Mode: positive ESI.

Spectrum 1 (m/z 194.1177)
58.0656/13.1 "C3H8N+ (loss of C8H8O2)",107.0495/2.3 "C7H7O+ (loss of C4H9NO)",135.0440/44.6 "C8H7O2+ (loss of C3H9N)",194.1176/100.0 "C11H16NO2+ precursor"
Annotation?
[M]+ of C11H16NO2; best candidate, uncertain: (4-carboxyphenyl)methyl-trimethylazanium, C[N+](C)(C)Cc1ccc(C(=O)O)cc1. Estimated probability 0.58. Retention 2 s.
Structure candidates for C11H16NO2 [M]+, most likely first: 0.58 (4-carboxyphenyl)methyl-trimethylazanium, C[N+](C)(C)Cc1ccc(C(=O)O)cc1 | 0.06 (3-carboxyphenyl)methyl-trimethylazanium, C[N+](C)(C)Cc1cccc(C(=O)O)c1 | 0.36 not listed

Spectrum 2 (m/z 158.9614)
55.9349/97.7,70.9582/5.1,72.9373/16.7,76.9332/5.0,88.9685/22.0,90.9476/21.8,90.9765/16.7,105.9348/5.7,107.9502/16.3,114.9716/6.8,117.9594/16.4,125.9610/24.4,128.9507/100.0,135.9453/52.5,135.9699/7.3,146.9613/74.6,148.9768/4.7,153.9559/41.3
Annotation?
Reads as inorganic or metal-containing ion. Estimated probability 0.80. Retention 3 s.

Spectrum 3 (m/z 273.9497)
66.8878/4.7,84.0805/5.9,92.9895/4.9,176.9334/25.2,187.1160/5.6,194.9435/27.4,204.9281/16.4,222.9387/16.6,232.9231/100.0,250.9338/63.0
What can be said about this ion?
Reads as inorganic or metal-containing ion. Estimated probability 0.80. Retention 14 s.

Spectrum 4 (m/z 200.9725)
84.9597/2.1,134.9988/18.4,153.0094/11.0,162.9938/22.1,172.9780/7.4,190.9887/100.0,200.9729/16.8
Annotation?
Probably not a sample metabolite as such: calcium adduct ion, CaC8H3NO3+. Estimated probability 0.93. Retention 14 s.

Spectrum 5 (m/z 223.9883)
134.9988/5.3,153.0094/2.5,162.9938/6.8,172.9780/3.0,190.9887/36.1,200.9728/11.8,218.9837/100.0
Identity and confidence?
Reads as metal adduct ion. Estimated probability 0.58. Retention 14 s.

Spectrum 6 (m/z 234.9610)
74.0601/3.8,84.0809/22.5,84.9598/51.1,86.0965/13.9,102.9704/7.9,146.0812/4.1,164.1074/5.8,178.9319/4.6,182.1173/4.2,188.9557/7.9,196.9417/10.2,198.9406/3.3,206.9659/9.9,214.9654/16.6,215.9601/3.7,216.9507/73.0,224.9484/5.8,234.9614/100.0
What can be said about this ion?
Reads as inorganic or metal-containing ion. A better scan would help confirm this. Estimated probability 0.78. Retention 15 s.

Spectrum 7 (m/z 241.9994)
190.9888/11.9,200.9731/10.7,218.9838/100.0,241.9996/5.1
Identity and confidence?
Reads as inorganic or metal-containing ion. Estimated probability 0.80. Retention 15 s.

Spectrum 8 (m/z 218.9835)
84.9598/0.7,129.0033/0.9,134.9988/2.0 "C4H4N2NaS+ (loss of C3O3)",147.0138/1.8,153.0094/1.1,159.0145/0.7,162.9938/2.1 "C5H4N2NaOS+ (loss of C2O2)",172.9778/1.1,182.9613/1.0,190.9887/15.3 "C6H4N2NaO2S+ (loss of CO)",200.9729/10.4,218.9838/100.0 "C7H4N2NaO3S+ precursor"
What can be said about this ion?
Tentative composition C7H4N2NaO3S+. This spectrum alone may not be enough to confirm it. Estimated probability 0.69. Retention 15 s.

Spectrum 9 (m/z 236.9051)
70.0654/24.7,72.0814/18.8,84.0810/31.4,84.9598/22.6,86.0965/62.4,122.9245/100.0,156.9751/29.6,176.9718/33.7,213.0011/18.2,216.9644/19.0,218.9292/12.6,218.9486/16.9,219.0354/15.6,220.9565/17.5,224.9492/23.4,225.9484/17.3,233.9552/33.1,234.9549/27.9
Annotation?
Formula: undetermined. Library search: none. Retention 16 s.

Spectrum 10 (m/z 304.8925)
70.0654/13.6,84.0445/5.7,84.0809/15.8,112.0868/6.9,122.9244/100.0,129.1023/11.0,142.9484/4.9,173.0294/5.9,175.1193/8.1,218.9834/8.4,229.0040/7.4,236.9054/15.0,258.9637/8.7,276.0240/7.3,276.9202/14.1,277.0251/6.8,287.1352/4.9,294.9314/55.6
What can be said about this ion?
Small ions: 84.0809 C5H10N+, 84.0445 C4H6NO+, 70.0654 C4H8N+. Formula: undetermined. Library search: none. Retention 16 s.

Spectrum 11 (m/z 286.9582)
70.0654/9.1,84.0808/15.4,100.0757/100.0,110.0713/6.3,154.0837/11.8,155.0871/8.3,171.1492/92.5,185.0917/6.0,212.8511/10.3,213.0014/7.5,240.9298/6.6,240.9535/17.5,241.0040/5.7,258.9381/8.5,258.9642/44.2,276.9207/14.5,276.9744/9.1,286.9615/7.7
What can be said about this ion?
Losses from the precursor: CO to 258.9642, CH2O2 to 240.9535. Small ions: 84.0808 C5H10N+, 70.0654 C4H8N+. Formula: undetermined. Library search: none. Retention 17 s.

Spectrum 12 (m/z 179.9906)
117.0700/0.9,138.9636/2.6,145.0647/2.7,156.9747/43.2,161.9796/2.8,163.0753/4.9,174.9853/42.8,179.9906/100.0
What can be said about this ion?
Reads as inorganic or metal-containing ion. A better scan would help confirm this. Estimated probability 0.78. Retention 17 s.

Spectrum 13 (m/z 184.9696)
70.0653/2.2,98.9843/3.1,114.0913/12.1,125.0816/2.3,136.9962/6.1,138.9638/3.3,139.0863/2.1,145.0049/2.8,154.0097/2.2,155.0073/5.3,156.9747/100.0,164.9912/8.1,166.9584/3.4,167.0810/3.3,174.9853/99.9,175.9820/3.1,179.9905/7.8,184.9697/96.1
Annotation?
Losses from the precursor: CO to 156.9747. Formula: undetermined. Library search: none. Retention 17 s.

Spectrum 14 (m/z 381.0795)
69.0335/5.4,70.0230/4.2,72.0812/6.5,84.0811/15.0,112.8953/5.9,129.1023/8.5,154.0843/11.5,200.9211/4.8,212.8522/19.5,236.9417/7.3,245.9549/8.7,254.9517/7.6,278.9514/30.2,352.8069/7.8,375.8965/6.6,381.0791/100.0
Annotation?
Reads as inorganic or metal-containing ion. Estimated probability 0.65. Retention 17 s.

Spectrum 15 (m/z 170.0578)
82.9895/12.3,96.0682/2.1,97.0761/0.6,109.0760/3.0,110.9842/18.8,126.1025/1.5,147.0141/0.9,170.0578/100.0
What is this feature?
Losses from the precursor: C3H9N to 110.9842. Candidate ion formulas, none certain: C4H13NO4P+, score 0.56. If C4H13NO4P+: assigned ions: 110.9842 CH4O4P+, 82.9895 H4O3P+. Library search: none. Retention 18 s.

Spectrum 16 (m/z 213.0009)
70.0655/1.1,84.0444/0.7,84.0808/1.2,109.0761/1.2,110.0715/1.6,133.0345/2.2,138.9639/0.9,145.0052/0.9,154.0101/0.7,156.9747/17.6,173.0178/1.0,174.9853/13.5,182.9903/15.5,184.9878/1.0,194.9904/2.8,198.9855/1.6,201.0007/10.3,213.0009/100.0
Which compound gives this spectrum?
Losses from the precursor: H2O to 194.9904, CH2O to 182.9903, HPO3 to 133.0345. Candidate ion formulas, none certain: C6H6NaO7+, score 0.38. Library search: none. Retention 18 s.

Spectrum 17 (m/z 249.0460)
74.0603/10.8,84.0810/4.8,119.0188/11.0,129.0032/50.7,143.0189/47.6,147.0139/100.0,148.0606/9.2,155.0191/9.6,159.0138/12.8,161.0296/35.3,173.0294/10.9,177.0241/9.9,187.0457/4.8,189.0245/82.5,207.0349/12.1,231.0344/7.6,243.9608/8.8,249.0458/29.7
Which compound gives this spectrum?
Losses from the precursor: C2H2O to 207.0349, C2H4O2 to 189.0245. Formula: undetermined. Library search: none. Retention 19 s.

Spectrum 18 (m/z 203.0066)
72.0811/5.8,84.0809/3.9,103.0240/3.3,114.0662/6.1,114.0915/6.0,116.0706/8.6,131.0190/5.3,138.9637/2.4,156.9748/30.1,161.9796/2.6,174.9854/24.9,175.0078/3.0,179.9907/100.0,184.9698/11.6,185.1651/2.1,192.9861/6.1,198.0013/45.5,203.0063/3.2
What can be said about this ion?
Formula: undetermined. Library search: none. Retention 19 s.

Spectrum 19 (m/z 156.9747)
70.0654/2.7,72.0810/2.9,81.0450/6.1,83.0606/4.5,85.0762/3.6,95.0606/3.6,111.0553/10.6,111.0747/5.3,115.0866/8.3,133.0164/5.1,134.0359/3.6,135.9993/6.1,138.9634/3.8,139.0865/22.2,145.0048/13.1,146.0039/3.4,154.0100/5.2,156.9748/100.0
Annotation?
Losses from the precursor: H2O to 138.9634. Formula: undetermined. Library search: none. Retention 19 s.

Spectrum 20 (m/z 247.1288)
72.0811/64.1 "C4H10N+ (loss of C6H9NO5)",84.0445/6.7 "C4H6NO+ (loss of C6H13NO4)",84.0809/6.2 "C5H10N+ (loss of C5H9NO5)",86.0965/100.0 "C5H12N+ (loss of C5H7NO5)",102.0550/3.4,118.0863/4.1 "C5H12NO2+ (loss of C5H7NO3)",130.0499/3.8,130.1226/12.2 "C7H16NO+ (loss of C3H3NO4)",147.1489/4.1 "C7H19N2O+ (loss of C3O4)",148.0604/21.3 "C5H10NO4+ (loss of C5H9NO)",154.0862/9.9 "C8H12NO2+ (loss of C2H7NO3)",158.0813/7.9 "C7H12NO3+ (loss of C3H7NO2)",172.0968/14.1 "C8H14NO3+ (loss of C2H5NO2)",183.1121/10.1 "C9H15N2O2+ (loss of CH2O2 + H2O)",201.1326/7.1,229.1193/6.7 "C10H17N2O4+ (loss of H2O)",229.1538/3.5,247.1304/11.3 "C10H19N2O5+ precursor"
Which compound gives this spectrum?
Tentatively Val-Glu, CC(C)C(N)C(=O)NC(CCC(=O)O)C(=O)O or a related isomer (C10H18N2O5, [M+H]+). Class: Carboxylic acids and derivatives. Estimated probability 0.70. Retention 22 s.
Structure candidates for C10H18N2O5 [M+H]+, most likely first: 0.70 Val-Glu, CC(C)C(N)C(=O)NC(CCC(=O)O)C(=O)O | 0.30 not listed

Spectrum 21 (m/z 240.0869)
84.0445/4.5 "C4H6NO+ (loss of C7H8O4)",84.0809/8.8 "C5H10N+ (loss of C6H4O5)",85.0648/6.5 "C5H9O+ (loss of C6H5NO4)",109.0760/20.0,110.0602/12.9 "C6H8NO+ (loss of C5H6O4)",123.0676/6.1 "C7H9NO+•",126.1024/5.7,129.1021/14.8,140.0341/9.7 "C6H6NO3+ (loss of C5H8O2)",150.0549/21.4 "C8H8NO2+ (loss of C3H6O3)",153.0657/5.0,170.0926/8.4,191.0402/7.6,194.0810/47.6 "C10H12NO3+ (loss of CH2O2)",194.1180/6.0,217.0192/12.0,225.0939/4.8,240.0865/100.0 "C11H14NO5+ precursor"
Which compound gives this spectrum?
Tentative composition C11H14NO5+. Class: Carboxylic acids and derivatives. Estimated probability 0.80. Retention 23 s.

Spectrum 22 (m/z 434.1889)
70.0655/5.4 "C4H8N+",72.0811/15.0 "C4H10N+",112.0393/3.1 "C5H6NO2+",112.1118/3.2 "C7H14N+",127.0865/9.6 "C6H11N2O+",129.1386/2.8 "C7H17N2+",169.0972/30.6 "C8H13N2O2+",183.1130/3.0 "C9H15N2O2+",201.0691/22.2,235.0572/3.3,240.1706/4.0 "C12H22N3O2+ (loss of C5H10N2O2S2)",257.1971/3.3 "C12H25N4O2+ (loss of C5H7NO2S2)",272.1427/3.4 "C12H22N3O2S+ (loss of C5H10N2O2S)",306.1312/4.6 "C12H24N3O2S2+ (loss of C5H8N2O2)",323.1576/9.6 "C12H27N4O2S2+ (loss of C5H5NO2)",392.1783/4.0 "C15H30N5O3S2+ (loss of C2H2O)",416.1786/7.5 "C17H30N5O3S2+ (loss of H2O)",434.1892/100.0 "C17H32N5O4S2+ precursor"
Which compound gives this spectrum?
Ion C17H32N5O4S2+, likely [M+H]+ of C17H31N5O4S2; structure open. Class: Carboxylic acids and derivatives. Estimated probability 0.87. Retention 24 s.

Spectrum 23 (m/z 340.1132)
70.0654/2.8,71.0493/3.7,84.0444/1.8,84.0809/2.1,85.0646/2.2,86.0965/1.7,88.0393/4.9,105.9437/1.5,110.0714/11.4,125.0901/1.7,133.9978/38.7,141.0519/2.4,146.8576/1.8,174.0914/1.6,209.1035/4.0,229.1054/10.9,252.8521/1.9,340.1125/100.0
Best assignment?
Small ions: 110.0714 C5H8N3+, 88.0393 C3H6NO2+, 85.0646 C5H9O+, 84.0809 C5H10N+, 71.0493 C4H7O+, 70.0654 C4H8N+. Formula: undetermined. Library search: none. Retention 25 s.

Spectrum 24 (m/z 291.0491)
70.0655/8.1 "C4H8N+",72.0811/8.9 "C4H10N+",84.0810/10.3 "C5H10N+",86.0967/4.7,110.0722/3.3,118.9062/2.8,120.0809/2.9,129.1027/3.4,130.0861/5.0,159.0278/100.0,173.1287/3.6,174.0398/3.6,175.0019/50.9,175.0227/14.1,184.0772/2.6,231.0981/3.1,273.0460/7.4,291.0464/4.1 "C10H12KN4O4+ precursor"
Best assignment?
[M+K]+ of C10H12N4O4; best candidate, uncertain: Deoxyinosine, O=c1[nH]cnc2c1ncn2C1CC(O)C(CO)O1. Estimated probability 0.59. Retention 26 s.
Structure candidates for C10H12N4O4 [M+K]+, most likely first: 0.59 Deoxyinosine, O=c1[nH]cnc2c1ncn2C1CC(O)C(CO)O1 | 0.41 not listed

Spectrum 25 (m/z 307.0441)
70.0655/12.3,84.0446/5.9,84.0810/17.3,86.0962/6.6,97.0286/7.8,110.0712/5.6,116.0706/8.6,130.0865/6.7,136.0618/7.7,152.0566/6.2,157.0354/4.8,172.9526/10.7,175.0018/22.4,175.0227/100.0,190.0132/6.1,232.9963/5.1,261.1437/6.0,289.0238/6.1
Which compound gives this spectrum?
Losses from the precursor: C5H8O4 to 175.0018. Small ions: 136.0618 C5H6N5+, 130.0865 C6H12NO2+, 116.0706 C5H10NO2+, 110.0712 C5H8N3+, 97.0286 C5H5O2+, 86.0962 C5H12N+, 84.0810 C5H10N+, 84.0446 C4H6NO+, 70.0655 C4H8N+. Candidate ion formulas, none certain: C8H12N4O7P+, score 0.26. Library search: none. Retention 26 s.

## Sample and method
Species: Homo sapiens
MS platform: Q Exactive
Sample: clinical group: rheumatoid arthritis; treatment: Rox diet; material: feces; time: 14 days after diet start
Dataset: Pilot Data - Human Rheumatoid arthritis
